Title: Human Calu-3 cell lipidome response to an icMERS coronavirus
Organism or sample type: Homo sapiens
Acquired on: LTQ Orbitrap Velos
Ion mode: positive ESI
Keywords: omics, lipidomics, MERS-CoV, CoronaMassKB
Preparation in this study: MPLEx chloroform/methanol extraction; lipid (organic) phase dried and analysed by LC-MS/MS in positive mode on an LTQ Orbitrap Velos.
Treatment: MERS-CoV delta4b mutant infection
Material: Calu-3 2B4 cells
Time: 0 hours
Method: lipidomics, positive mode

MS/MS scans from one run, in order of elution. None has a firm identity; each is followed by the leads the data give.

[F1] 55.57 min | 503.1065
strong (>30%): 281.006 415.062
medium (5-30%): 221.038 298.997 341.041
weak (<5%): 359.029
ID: Likely siloxane background ion. A better scan would help confirm this.

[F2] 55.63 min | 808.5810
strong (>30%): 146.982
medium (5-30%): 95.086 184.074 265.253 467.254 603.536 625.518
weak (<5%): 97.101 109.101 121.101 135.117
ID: Best ion formula, uncertain: C44H84NNaO8P+. Class: Glycerophospholipids. A better scan would help confirm this.
Peak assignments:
603.536 C39H71O4+
467.254 C23H41NaO6P+
265.253 C18H33O+
146.982 C2H5NaO4P+
135.117 C10H15+
121.101 C9H13+
109.101 C8H13+
95.086 C7H11+

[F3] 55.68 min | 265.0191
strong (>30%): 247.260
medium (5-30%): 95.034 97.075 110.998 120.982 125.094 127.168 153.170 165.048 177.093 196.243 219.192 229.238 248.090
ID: Likely inorganic or metal-containing ion. A better scan would help confirm this.

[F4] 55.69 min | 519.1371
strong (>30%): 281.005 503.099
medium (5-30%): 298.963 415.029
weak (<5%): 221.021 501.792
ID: Likely siloxane background ion. A better scan would help confirm this.

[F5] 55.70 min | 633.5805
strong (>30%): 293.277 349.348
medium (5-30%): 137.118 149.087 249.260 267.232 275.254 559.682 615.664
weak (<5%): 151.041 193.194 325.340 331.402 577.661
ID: Best ion formula, uncertain: C41H77O4+. A better scan would help confirm this. Some main peaks are unassigned, so the spectrum may be mixed.

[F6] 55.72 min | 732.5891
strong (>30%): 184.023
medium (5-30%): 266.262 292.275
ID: Best ion formula, uncertain: C41H83NO7P+. A better scan would help confirm this.

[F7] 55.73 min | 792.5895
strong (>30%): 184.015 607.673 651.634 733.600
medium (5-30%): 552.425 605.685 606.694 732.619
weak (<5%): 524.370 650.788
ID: Probably PC 38:4, C46H84NO8P, as [M+H-H2O]+.
Peak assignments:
651.634 C45H81NO+•
524.370 C26H55NO7P+
184.015 C7H7NO3P+

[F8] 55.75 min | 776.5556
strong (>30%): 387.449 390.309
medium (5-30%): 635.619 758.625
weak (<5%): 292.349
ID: Composition C45H79NO7P+; not identified further. A better scan would help confirm this.

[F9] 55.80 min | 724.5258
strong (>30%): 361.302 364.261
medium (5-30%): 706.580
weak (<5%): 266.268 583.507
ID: Best ion formula, uncertain: C41H75NO7P+. Class: Glycerophospholipids.
Peak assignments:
364.261 C18H39NO4P+

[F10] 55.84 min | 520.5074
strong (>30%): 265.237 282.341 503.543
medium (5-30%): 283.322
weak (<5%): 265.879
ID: Composition C34H66NO2+; not identified further. A better scan would help confirm this. Some main peaks are unassigned, so the spectrum may be mixed.

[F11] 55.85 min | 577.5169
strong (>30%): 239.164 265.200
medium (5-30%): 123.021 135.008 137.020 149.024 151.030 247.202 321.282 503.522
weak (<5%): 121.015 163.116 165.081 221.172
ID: Composition C37H69O4+; not identified further. A better scan would help confirm this. Some main peaks are unassigned, so the spectrum may be mixed.

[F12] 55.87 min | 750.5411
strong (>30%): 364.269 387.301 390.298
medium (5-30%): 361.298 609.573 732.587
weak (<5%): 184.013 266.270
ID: Best ion formula, uncertain: C43H77NO7P+. A better scan would help confirm this.

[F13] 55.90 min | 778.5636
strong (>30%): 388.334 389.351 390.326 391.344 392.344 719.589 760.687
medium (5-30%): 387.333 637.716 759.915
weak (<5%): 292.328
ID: Best ion formula, uncertain: C45H79NO7P+. What was isolated is the M+2 isotope of that ion.

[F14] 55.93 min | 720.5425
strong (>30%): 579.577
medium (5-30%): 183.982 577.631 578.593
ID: Best ion formula, uncertain: C39H77NO8P+. What was isolated is the M+2 isotope of that ion.

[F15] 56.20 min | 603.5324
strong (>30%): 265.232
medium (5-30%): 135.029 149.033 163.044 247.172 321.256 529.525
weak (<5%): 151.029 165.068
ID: Best ion formula, uncertain: C39H71O4+. Some main peaks are unassigned, so the spectrum may be mixed.

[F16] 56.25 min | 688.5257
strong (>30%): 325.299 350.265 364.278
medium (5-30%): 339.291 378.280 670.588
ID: Likely formula C38H74NO7P ([M+H]+, ion C38H75NO7P+). Class: Glycerophospholipids. A better scan would help confirm this.
Peak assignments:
378.280 C26H36NO+
339.291 C21H39O3+

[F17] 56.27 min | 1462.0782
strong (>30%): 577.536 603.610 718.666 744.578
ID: Best ion formula, uncertain: C78H156N2NaO16P2+. Another ion of the same compound would help confirm this. Some main peaks are unassigned, so the spectrum may be mixed.

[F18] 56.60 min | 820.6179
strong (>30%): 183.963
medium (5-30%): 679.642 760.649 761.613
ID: Best ion formula, uncertain: C48H87NO7P+.

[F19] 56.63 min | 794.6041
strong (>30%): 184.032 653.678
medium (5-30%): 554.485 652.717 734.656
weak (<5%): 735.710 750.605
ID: Tentatively the lipid PC 38:3 (C46H86NO8P, [M+H-H2O]+). A better scan would help confirm this.

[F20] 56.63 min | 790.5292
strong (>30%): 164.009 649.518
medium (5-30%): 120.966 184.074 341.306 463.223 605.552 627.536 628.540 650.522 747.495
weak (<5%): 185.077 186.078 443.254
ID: Likely formula C43H78NO8P ([M+Na]+, ion C43H78NNaO8P+). Class: Glycerophospholipids.
Peak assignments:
747.495 C41H73NaO8P+ (C2H5N lost)
605.552 C39H73O4+ (C4H5NNaO4P lost)
463.223 C23H37NaO6P+
341.306 C21H41O3+
164.009 C2H8NNaO4P+

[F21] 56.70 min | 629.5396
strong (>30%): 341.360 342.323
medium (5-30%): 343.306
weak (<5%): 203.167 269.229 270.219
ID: Best ion formula, uncertain: C41H71O4+. What was isolated is the M+2 isotope of that ion.

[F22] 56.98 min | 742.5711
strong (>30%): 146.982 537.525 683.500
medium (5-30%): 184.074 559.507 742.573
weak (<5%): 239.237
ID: Best ion formula, uncertain: C40H82NNaO7P+. Class: Glycerophospholipids.
Peak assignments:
742.573 precursor
683.500 C37H73NaO7P+ (C3H9N lost)
537.525 C35H69O3+
146.982 C2H5NaO4P+

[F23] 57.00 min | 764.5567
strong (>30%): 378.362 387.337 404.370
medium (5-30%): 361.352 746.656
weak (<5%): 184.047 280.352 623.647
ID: Composition C44H79NO7P+; not identified further. A better scan would help confirm this. Some main peaks are unassigned, so the spectrum may be mixed.

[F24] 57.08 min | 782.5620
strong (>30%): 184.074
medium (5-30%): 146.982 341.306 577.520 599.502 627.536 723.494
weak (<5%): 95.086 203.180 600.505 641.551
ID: Best ion formula, uncertain: C42H82NNaO8P+. A better scan would help confirm this.
Peak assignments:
723.494 C39H73NaO8P+ (C3H9N lost)
341.306 C21H41O3+
146.982 C2H5NaO4P+

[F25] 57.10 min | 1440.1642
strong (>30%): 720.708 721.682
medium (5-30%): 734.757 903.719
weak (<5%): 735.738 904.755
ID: Best ion formula, uncertain: C80H165N2O14P2+. Another ion of the same compound would help confirm this. Some main peaks are unassigned, so the spectrum may be mixed.

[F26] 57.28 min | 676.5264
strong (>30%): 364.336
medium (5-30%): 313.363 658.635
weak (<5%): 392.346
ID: Composition C37H75NO7P+; not identified further. A better scan would help confirm this.

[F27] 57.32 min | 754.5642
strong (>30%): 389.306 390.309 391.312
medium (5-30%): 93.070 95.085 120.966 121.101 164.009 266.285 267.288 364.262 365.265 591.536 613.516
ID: By mass alone: 121.101 C9H13+, 95.085 C7H11+, 93.070 C7H9+. No formula scored well. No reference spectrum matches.

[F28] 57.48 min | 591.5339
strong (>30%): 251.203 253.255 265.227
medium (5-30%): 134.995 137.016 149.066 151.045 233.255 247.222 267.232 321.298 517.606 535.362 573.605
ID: Composition C38H71O4+; not identified further. A better scan would help confirm this. Some main peaks are unassigned, so the spectrum may be mixed.

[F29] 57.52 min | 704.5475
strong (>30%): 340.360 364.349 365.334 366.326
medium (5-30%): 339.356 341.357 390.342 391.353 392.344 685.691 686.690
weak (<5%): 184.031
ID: Best ion formula, uncertain: C39H77NO7P+. What was isolated is the M+2 isotope of that ion.
